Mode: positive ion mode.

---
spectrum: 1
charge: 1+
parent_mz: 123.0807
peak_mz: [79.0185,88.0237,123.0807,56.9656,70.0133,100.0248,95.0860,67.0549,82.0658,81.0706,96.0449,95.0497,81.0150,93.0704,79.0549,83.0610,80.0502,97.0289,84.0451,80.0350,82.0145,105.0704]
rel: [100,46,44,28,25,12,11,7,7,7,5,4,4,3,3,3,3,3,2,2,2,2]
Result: C8H11O+; most likely C8H10O as [M+H]+. No structure assigned. tR 2.8 min.

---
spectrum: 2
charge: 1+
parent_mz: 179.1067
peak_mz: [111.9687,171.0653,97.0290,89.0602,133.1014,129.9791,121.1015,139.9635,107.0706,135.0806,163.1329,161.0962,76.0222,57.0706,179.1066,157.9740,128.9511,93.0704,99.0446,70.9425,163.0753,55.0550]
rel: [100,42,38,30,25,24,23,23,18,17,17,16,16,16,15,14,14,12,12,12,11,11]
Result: C11H15O2+; most likely C11H14O2 as [M+H]+. No structure assigned. Some main peaks are unassigned, so the spectrum may be mixed. tR 2.8 min.

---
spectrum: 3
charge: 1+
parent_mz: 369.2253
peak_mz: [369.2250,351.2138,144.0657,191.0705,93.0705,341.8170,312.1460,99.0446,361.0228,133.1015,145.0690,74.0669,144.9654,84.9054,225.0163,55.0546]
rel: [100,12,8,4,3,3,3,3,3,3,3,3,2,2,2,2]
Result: Ion formula probably C18H34NaO6+. A better scan would help confirm this. tR 2.7 min.

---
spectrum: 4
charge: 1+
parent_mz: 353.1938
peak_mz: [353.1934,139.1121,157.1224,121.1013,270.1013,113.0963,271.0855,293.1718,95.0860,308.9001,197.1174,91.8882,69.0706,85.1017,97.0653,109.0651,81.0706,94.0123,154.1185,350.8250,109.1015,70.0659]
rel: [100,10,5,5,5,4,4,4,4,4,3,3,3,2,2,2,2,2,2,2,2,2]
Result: By mass alone: 157.1224 C9H17O2+, 139.1121 C9H15O+, 121.1013 C9H13+, 113.0963 C7H13O+, 109.1015 C8H13+, 109.0651 C7H9O+, 97.0653 C6H9O+, 95.0860 C7H11+, 85.1017 C6H13+, 81.0706 C6H9+. tR 2.8 min.

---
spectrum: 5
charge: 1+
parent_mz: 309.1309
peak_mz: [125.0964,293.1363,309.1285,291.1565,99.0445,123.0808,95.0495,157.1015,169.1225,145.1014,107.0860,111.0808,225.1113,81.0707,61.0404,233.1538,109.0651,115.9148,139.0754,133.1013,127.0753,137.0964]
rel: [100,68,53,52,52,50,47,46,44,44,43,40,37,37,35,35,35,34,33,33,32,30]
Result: C14H22NaO6+; most likely C14H22O6 as [M+Na]+. No structure assigned. Class: Benzene and substituted derivatives. A better scan would help confirm this. tR 2.6 min.
Structure candidates for C14H22O6 [M+Na]+, most likely first: COc1cc(CCCO)cc(OC)c1OC(CO)CO 46%; something else 54%
Annotated peaks: 309.1285: C14H22NaO6+ (precursor); 225.1113: C10H18NaO4+; 169.1225: C10H17O2+; 157.1015: C12H13+; 145.1014: C11H13+; 139.0754: C8H11O2+; 137.0964: C9H13O+; 133.1013: C10H13+; 127.0753: C7H11O2+; 125.0964: C8H13O+; 123.0808: C8H11O+; 111.0808: C7H11O+; 109.0651: C7H9O+; 107.0860: C8H11+; 99.0445: C5H7O2+; 95.0495: C6H7O+; 81.0707: C6H9+

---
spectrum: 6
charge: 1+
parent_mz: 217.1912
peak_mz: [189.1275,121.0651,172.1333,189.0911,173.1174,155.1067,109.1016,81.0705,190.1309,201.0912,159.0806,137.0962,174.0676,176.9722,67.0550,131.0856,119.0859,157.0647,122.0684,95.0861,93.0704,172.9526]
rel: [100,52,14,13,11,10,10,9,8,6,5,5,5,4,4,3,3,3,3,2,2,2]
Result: Ion formula probably C11H25N2O2+. Another ion of the same compound would help confirm this. Some main peaks are unassigned, so the spectrum may be mixed. tR 2.6 min.

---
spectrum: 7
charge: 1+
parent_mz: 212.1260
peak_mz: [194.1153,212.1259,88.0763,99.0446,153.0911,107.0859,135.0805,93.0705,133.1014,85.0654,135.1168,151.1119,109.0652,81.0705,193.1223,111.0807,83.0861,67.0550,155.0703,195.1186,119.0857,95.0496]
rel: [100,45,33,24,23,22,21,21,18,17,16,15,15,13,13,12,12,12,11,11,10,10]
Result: Losses from the precursor: H2O to 194.1153. By mass alone: 88.0763 C4H10NO+, 85.0654 C5H9O+, 83.0861 C6H11+. Ranked ion formulas (unconfirmed): C9H19NNaO3+ (score 0.28, explains 70%). tR 2.6 min.

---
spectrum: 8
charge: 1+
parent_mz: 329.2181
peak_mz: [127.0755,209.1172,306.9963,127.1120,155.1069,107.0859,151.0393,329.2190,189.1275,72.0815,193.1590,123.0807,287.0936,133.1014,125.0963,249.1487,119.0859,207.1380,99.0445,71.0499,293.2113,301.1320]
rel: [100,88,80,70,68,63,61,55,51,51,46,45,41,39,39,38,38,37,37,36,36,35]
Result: C15H29N4O4+; most likely C15H28N4O4 as [M+H]+. No structure assigned. Class: Carboxylic acids and derivatives. A better scan would help confirm this. tR 2.8 min.
Annotated peaks: 329.2190: C15H29N4O4+ (precursor); 209.1172: C12H17O3+; 207.1380: C13H19O2+; 193.1590: C13H21O+; 189.1275: C13H17O+; 155.1069: C9H15O2+; 151.0393: C8H7O3+; 133.1014: C10H13+; 127.1120: C8H15O+; 127.0755: C7H11O2+; 125.0963: C8H13O+; 123.0807: C8H11O+; 119.0859: C9H11+; 107.0859: C8H11+; 99.0445: C5H7O2+; 72.0815: C4H10N+; 71.0499: C4H7O+

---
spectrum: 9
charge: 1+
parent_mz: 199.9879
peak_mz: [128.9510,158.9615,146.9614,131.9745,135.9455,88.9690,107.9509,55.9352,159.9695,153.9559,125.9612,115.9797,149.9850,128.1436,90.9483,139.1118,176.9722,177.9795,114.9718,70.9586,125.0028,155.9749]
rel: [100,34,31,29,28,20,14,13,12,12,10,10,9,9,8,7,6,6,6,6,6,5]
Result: Reads as inorganic or metal-containing ion. tR 2.7 min.

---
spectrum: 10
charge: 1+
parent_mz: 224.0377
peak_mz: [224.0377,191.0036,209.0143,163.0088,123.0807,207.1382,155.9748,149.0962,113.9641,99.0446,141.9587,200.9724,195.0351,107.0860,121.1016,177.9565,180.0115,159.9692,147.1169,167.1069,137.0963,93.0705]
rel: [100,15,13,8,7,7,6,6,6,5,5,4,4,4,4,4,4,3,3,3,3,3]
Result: C10H10NO3S+; most likely C10H9NO3S as [M+H]+. No structure assigned. tR 2.7 min.
Annotated peaks: 224.0377: C10H10NO3S+ (precursor); 209.0143: C9H7NO3S+•; 195.0351: C9H9NO2S+•; 191.0036: C9H5NO2S+•; 180.0115: C8H6NO2S+; 163.0088: C8H5NOS+•; 113.9641: C3NO2S+; 99.0446: C5H7O2+; 93.0705: C7H9+

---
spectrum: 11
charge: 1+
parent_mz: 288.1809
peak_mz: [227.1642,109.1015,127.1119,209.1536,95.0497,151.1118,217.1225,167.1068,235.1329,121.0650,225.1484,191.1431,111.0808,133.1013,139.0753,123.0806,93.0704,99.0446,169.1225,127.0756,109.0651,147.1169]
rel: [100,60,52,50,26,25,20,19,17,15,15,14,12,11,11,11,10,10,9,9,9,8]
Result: C14H26NO5+; most likely C14H22O5 as [M+NH4]+. No structure assigned. tR 2.8 min.
Annotated peaks: 235.1329: C14H19O3+; 227.1642: C13H23O3+; 225.1484: C13H21O3+; 217.1225: C14H17O2+; 209.1536: C13H21O2+; 191.1431: C13H19O+; 169.1225: C10H17O2+; 167.1068: C10H15O2+; 151.1118: C10H15O+; 147.1169: C11H15+; 139.0753: C8H11O2+; 133.1013: C10H13+; 127.1119: C8H15O+; 127.0756: C7H11O2+; 123.0806: C8H11O+; 121.0650: C8H9O+; 111.0808: C7H11O+; 109.1015: C8H13+; 109.0651: C7H9O+; 99.0446: C5H7O2+; 95.0497: C6H7O+; 93.0704: C7H9+

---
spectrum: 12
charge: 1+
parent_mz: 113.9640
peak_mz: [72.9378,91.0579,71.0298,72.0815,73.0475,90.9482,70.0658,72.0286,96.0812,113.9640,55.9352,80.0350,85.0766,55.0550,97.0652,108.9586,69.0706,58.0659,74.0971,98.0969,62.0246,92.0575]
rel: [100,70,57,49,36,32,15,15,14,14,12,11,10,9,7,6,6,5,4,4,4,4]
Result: Reads as iron adduct ion (FeC2H4NO+). A better scan would help confirm this. tR 2.6 min.

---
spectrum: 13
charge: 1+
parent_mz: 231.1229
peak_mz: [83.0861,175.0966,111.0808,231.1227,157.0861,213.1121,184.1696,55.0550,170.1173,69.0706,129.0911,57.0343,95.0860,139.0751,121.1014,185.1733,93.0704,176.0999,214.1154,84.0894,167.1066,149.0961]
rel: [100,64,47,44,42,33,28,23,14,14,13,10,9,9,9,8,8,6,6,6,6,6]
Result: C11H19O5+; most likely C11H18O5 as [M+H]+. No structure assigned. tR 2.6 min.
Structure candidates for C11H18O5 [M+H]+, most likely first: 8-(oxiran-2-ylmethoxy)-8-oxooctanoic acid, O=C(O)CCCCCCC(=O)OCC1CO1 28%; something else 72%
Annotated peaks: 231.1227: C11H19O5+ (precursor); 213.1121: C11H17O4+; 175.0966: C8H15O4+; 167.1066: C10H15O2+; 157.0861: C8H13O3+; 149.0961: C10H13O+; 139.0751: C8H11O2+; 129.0911: C7H13O2+; 121.1014: C9H13+; 111.0808: C7H11O+; 95.0860: C7H11+; 93.0704: C7H9+; 83.0861: C6H11+; 69.0706: C5H9+; 57.0343: C3H5O+; 55.0550: C4H7+

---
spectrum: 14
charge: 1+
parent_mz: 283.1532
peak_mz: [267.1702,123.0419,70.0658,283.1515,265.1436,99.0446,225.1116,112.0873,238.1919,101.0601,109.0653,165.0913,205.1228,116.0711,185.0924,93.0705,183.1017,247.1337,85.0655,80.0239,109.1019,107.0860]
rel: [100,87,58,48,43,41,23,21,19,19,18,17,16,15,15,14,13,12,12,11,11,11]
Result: Losses from the precursor: H2O to 265.1436, 2 H2O to 247.1337. By mass alone: 116.0711 C5H10NO2+, 112.0873 C5H10N3+, 109.1019 C8H13+, 109.0653 C7H9O+, 107.0860 C8H11+, 101.0601 C5H9O2+, 99.0446 C5H7O2+, 93.0705 C7H9+. tR 2.8 min.

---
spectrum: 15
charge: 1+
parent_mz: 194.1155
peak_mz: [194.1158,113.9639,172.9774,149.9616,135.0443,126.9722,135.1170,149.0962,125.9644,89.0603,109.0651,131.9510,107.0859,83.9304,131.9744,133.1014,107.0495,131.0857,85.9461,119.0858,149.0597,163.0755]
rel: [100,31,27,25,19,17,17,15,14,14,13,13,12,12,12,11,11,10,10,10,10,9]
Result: Reads as inorganic or metal-containing ion. A better scan would help confirm this. tR 2.6 min.

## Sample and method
Sample origin: Homo sapiens
Acquired on: Q Exactive
Study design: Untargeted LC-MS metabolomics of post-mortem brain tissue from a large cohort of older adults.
Material: brain tissue
Title: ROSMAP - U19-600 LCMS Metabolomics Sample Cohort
Tags: brain
Repository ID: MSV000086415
